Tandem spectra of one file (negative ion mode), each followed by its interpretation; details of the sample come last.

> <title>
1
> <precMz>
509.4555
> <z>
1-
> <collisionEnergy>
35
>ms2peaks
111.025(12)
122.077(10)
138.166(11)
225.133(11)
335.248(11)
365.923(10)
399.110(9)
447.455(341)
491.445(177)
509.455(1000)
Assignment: Tentative composition C32H61O4-. Eluted at 4.5 min.
Candidates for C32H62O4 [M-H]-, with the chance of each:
- 15,16-dimethyltriacontanedioic acid, CC(CCCCCCCCCCCCCC(=O)O)C(C)CCCCCCCCCCCCCC(=O)O 0.16
- 2-ethyl-2,3-diheptylhexadecanedioic acid, CCCCCCCC(CCCCCCCCCCCCC(=O)O)C(CC)(CCCCCCC)C(=O)O 0.08
- dotriacontanedioic acid, O=C(O)CCCCCCCCCCCCCCCCCCCCCCCCCCCCCCC(=O)O 0.07
- 4-ethyl-2,2-diheptylhexadecanedioic acid, CCCCCCCC(CCCCCCC)(CC(CC)CCCCCCCCCCCC(=O)O)C(=O)O 0.04
- something else 0.65
Fragment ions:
- 447.455: C31H59O-
- 491.445: C32H59O3-
- 509.455: precursor

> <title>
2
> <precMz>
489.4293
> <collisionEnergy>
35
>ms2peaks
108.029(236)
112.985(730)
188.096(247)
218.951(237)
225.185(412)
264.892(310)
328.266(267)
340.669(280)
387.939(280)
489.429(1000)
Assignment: Tentative composition C32H57O3-. A better scan would help confirm this. Some main peaks are unassigned, so the spectrum may be mixed. Eluted at 4.5 min.

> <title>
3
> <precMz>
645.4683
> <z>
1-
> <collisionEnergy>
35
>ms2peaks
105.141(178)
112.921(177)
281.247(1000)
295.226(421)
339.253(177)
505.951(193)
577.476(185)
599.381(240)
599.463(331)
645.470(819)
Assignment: Tentative composition C37H66NaO7-. Another ion of the same compound would help confirm this. Eluted at 4.8 min.
Fragment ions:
- 599.463: C36H64NaO5-
- 645.470: precursor

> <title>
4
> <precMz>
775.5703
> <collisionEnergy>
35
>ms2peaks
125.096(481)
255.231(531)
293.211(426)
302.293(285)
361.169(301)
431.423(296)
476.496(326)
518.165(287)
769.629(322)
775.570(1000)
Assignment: The ion is C46H79O9-. A better scan would help confirm this. Some main peaks are unassigned, so the spectrum may be mixed. Eluted at 4.9 min.

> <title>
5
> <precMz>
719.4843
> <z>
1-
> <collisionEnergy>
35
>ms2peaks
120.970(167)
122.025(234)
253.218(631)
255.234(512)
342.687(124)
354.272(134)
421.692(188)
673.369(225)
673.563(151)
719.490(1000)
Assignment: Tentative composition C38H72O10P-. Eluted at 5.0 min.
Fragment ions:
- 120.970: C2H2O4P-
- 253.218: C16H29O2-
- 255.234: C16H31O2-
- 719.490: precursor

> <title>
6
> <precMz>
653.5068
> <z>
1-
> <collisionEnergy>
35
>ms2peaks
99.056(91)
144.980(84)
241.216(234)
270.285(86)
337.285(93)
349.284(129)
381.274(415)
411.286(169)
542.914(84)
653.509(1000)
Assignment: Tentative composition C37H69N2O7-. A better scan would help confirm this. Eluted at 5.0 min.
Candidates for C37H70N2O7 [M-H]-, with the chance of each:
- NAGlySer 15:0/17:0, CCCCCCCCCCCCCCC(=O)OC(CCCCCCCC)CCCCCCCC(=O)NCC(=O)NC(CO)C(=O)O 0.27
- CC(C)CCCCCCCCCCCC(=O)OC(CCCCCCCCCCCC(C)C)CC(=O)NCC(=O)NC(CO)C(=O)O 0.12
- CCCC(C)CCCCCCCCCC(CC(=O)NCC(=O)NC(CO)C(=O)O)OC(=O)CCCCCCCCCCCC(C)C 0.07
- something else 0.54
Fragment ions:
- 99.056: C4H7N2O-
- 241.216: C15H29O2-
- 337.285: C20H37N2O2-
- 349.284: C21H37N2O2-
- 381.274: C21H37N2O4-
- 411.286: C22H39N2O5-
- 653.509: precursor

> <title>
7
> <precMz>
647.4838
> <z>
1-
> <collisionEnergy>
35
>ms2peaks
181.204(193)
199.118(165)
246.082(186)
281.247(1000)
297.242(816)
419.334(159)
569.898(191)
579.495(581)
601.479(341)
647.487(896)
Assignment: Mass differences fit CH2O2 to 601.479. Candidate ion formulas, none certain: C34H67N2O9- (score 0.56, explains 78%). Under C34H67N2O9-: peaks explained: 601.479 C33H65N2O7-, 419.334 C23H47O6-, 297.242 C18H33O3-, 281.247 C18H33O2-, 246.082 C6H16NO9-. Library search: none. Eluted at 5.2 min.

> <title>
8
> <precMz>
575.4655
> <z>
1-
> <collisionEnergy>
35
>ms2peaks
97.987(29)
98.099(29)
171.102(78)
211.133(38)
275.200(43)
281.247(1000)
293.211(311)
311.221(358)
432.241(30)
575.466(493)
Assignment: Tentative composition C36H63O5-. Eluted at 5.2 min.
Fragment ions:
- 171.102: C9H15O3-
- 275.200: C18H27O2-
- 281.247: C18H33O2-
- 293.211: C18H29O3-
- 311.221: C18H31O4-
- 575.466: precursor

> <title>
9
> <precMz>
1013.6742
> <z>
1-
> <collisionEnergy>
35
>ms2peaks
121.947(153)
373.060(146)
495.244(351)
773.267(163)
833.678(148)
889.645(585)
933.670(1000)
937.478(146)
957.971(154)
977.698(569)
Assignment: Mass differences fit HCl to 977.698. Formula: undetermined. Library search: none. Eluted at 5.3 min.

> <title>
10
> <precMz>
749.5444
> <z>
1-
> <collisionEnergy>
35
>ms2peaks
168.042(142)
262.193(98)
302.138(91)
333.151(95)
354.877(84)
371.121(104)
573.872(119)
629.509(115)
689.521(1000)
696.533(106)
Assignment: Tentative composition C39H78N2O9P-. A better scan would help confirm this. Eluted at 5.5 min.
Fragment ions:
- 168.042: C4H11NO4P-
- 689.521: C37H74N2O7P-

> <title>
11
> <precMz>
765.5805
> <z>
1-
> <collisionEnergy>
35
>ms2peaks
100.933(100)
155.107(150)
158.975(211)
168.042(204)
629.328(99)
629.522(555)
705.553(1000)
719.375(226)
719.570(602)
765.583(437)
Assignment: Mass differences fit CH2O2 to 719.570, C2H4O2 to 705.553. Formula: undetermined. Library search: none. Eluted at 5.8 min.

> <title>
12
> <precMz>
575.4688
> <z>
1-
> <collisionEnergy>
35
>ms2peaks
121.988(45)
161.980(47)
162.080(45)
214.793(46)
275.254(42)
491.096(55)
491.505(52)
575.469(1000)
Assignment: Tentative composition C36H63O5-. Another ion of the same compound would help confirm this. Eluted at 5.9 min.

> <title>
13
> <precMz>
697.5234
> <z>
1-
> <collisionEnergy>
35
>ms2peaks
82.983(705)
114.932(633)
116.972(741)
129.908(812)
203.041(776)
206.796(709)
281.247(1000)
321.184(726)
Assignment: Reads as inorganic or metal-containing ion. Eluted at 6.0 min.

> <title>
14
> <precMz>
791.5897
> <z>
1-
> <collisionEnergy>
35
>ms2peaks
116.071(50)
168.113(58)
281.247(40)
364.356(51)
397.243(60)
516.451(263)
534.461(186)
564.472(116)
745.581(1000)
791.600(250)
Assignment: Mass differences fit CH2O2 to 745.581. Formula: undetermined. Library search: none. Eluted at 6.1 min.

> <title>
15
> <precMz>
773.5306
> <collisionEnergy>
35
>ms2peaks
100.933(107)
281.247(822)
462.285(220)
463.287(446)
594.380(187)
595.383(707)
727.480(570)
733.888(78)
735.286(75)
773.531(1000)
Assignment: The ion is C42H78O10P-. A better scan would help confirm this. The spectrum may be mixed. Eluted at 6.1 min.

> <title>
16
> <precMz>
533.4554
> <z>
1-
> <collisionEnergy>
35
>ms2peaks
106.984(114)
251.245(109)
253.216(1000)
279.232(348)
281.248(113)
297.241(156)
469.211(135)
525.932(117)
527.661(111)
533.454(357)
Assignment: The ion is C34H61O4-. A better scan would help confirm this. Eluted at 6.1 min.
Fragment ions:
- 253.216: C16H29O2-
- 279.232: C18H31O2-
- 281.248: C18H33O2-
- 297.241: C18H33O3-
- 533.454: precursor

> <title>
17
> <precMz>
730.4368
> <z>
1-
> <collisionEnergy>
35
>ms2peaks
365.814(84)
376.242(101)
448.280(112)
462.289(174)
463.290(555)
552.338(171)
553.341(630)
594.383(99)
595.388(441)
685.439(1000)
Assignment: Candidate ion formulas, none certain: C37H64NO13- (score 0.45, explains 66%). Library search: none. Eluted at 6.2 min.

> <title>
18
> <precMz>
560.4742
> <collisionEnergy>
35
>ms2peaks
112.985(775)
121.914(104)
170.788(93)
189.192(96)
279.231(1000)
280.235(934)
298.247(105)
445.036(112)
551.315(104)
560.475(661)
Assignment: The ion is C36H63O4-. What was isolated is the M+1 isotope of that ion. Eluted at 6.3 min.

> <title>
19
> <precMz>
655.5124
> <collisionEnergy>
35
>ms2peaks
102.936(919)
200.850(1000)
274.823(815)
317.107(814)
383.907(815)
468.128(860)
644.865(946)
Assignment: Reads as inorganic or metal-containing ion. Eluted at 6.4 min.

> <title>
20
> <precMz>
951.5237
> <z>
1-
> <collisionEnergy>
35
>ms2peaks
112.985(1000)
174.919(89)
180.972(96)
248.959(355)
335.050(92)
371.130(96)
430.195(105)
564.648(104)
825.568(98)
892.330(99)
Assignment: Tentatively the lipid PI 38:5 (C47H81O13P, [M-H+HCOONa]-). Another ion of the same compound would help confirm this. Eluted at 6.5 min.
Fragment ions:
- 112.985: C2H2NaO4-
- 825.568: C46H81O12-

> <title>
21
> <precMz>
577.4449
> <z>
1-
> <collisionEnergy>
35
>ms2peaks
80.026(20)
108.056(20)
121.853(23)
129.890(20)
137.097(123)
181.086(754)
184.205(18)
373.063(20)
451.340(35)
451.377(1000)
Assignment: Formula: undetermined. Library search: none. Eluted at 6.5 min.

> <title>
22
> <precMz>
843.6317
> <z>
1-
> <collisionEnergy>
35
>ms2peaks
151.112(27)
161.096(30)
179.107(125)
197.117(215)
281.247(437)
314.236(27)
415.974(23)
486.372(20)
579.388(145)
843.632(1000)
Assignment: Tentative composition C51H87O9-. Eluted at 6.6 min.
Fragment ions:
- 151.112: C10H15O-
- 161.096: C11H13O-
- 179.107: C11H15O2-
- 197.117: C11H17O3-
- 281.247: C18H33O2-
- 579.388: C33H55O8-
- 843.632: precursor

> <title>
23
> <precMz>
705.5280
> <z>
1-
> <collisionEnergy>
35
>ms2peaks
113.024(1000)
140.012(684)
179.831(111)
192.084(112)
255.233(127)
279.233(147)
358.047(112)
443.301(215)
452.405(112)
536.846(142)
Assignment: Tentative composition C42H73O8-. Eluted at 6.8 min.
Fragment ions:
- 113.024: C5H5O3-
- 255.233: C16H31O2-
- 279.233: C18H31O2-
- 443.301: C24H43O7-

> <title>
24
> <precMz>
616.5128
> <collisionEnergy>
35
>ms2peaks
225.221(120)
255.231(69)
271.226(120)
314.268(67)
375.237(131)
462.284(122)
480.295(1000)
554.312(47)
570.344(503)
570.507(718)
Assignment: The ion is C35H70NO7-. Some main peaks are unassigned, so the spectrum may be mixed. The spectrum may be mixed. Eluted at 6.8 min.

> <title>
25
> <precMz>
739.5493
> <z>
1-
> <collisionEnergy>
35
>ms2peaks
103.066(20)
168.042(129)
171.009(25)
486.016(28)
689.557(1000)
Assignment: Candidate ion formulas, none certain: C39H80O10P- (score 0.42, explains 91%); C39H81ClN2O6P- (score 0.22, explains 91%). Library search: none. Eluted at 6.8 min.

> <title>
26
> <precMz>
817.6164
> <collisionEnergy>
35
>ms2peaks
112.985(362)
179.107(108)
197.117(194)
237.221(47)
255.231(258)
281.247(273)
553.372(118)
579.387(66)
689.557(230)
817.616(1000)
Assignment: Tentative composition C49H85O9-. A better scan would help confirm this. Eluted at 6.8 min.
Fragment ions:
- 179.107: C11H15O2-
- 197.117: C11H17O3-
- 237.221: C16H29O-
- 255.231: C16H31O2-
- 281.247: C18H33O2-
- 553.372: C31H53O8-
- 579.387: C33H55O8-
- 689.557: C39H77O9-
- 817.616: precursor

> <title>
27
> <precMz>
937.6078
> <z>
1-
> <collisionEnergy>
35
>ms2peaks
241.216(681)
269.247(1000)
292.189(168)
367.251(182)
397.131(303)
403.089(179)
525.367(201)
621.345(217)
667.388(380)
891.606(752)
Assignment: Ion C48H89O17-, likely [M+HCOO]- of C47H88O15; structure open. Eluted at 6.8 min.
Candidates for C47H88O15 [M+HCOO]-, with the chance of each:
- CCC(C)CCCCCCCCCCCCC(=O)OCC(O)COC1OC(COC(=O)CCCCCCCCCCC(C)CC)C(O)C(OC2OC(CO)C(O)C(O)C2O)C1O 0.46
- CCCCCCCCCCCCCCCCC(=O)OCC(O)COC1OC(COC(=O)CCCCCCCCCCCCCC)C(O)C(OC2OC(CO)C(O)C(O)C2O)C1O 0.08
- something else 0.46
Fragment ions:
- 241.216: C15H29O2-
- 269.247: C17H33O2-
- 403.089: C16H19O12-
- 525.367: C26H53O10-
- 621.345: C30H53O13-
- 667.388: C32H59O14-
- 891.606: C47H87O15-

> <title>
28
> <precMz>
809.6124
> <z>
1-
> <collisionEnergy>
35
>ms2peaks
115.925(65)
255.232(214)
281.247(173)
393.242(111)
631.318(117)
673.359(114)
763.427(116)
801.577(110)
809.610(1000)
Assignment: Tentative composition C47H85O10-. A better scan would help confirm this. Eluted at 6.8 min.

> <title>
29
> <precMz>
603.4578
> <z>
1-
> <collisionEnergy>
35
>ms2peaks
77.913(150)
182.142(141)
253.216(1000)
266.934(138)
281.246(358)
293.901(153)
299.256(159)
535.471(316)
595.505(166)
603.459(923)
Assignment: Candidate ion formulas, none certain: C32H63N2O8- (score 0.11, explains 63%). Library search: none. Eluted at 6.9 min.

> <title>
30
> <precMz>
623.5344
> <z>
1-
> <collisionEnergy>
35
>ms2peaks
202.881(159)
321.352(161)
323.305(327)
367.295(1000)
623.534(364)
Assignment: Ion C37H71N2O5-, likely [M-H]- of C37H72N2O5; structure open. Eluted at 6.9 min.
Candidates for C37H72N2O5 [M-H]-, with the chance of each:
- CCCCCCCCCCCCCCCC(=O)OC(CCCCCCCCCCCCC)CC(=O)NC(CCCN)C(=O)O 0.35
- CCCCCCCCCCCCCCCC(=O)OC(CCCCCCCC)CCCCCCC(=O)NC(CCCN)C(=O)O 0.21
- something else 0.44
Fragment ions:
- 321.352: C23H45-
- 323.305: C20H39N2O-
- 367.295: C21H39N2O3-
- 623.534: precursor

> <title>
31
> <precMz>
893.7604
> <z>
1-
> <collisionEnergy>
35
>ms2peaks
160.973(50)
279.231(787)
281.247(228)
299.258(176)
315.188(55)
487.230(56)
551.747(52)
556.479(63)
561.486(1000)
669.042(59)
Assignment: Tentative composition C58H101O6-. Eluted at 7.0 min.
Fragment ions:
- 279.231: C18H31O2-
- 281.247: C18H33O2-
- 299.258: C18H35O3-
- 561.486: C36H65O4-

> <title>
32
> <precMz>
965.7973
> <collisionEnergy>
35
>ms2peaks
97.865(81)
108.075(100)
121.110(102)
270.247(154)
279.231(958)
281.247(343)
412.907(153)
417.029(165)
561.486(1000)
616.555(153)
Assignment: Tentative composition C65H105O5-. The spectrum may be mixed. Eluted at 7.0 min.
Fragment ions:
- 279.231: C18H31O2-
- 281.247: C18H33O2-
- 561.486: C36H65O4-

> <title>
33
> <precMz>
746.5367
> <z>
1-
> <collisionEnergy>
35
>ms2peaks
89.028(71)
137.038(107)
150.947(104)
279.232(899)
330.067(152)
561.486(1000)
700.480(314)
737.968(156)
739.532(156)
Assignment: Candidate ion formulas, none certain: C40H76NO11- (score 0.13, explains 76%). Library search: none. Eluted at 7.0 min.

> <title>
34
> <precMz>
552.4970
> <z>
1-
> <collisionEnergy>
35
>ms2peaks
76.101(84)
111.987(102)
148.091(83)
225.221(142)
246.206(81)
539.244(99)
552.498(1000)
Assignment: Tentative composition C34H66NO4-. Another ion of the same compound would help confirm this. Eluted at 7.3 min.

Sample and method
Acquired on: Obitrap ID-X Tribrid
Run type: pooled QC
Method: HILIC, negative ESI, metabolomics
Sample metadata: material: Bone
Dataset: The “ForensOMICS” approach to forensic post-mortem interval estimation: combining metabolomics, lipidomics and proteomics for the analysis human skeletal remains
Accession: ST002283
